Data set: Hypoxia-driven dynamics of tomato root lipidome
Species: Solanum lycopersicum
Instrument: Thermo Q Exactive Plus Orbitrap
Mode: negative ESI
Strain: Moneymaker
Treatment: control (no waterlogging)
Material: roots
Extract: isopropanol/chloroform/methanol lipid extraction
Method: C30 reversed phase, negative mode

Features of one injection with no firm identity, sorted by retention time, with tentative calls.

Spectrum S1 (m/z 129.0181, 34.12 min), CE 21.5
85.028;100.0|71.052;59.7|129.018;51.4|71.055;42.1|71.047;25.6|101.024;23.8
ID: Reads as inorganic or metal-containing ion. A better scan would help confirm this. The spectrum may be mixed.

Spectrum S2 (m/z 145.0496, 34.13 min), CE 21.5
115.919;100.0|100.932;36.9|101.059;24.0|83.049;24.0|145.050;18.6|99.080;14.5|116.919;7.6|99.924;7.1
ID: Reads as inorganic or metal-containing ion. A better scan would help confirm this. The spectrum may be mixed.

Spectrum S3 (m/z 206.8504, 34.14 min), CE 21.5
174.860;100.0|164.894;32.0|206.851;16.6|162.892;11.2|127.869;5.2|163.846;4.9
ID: Reads as inorganic or metal-containing ion. The spectrum may be mixed.
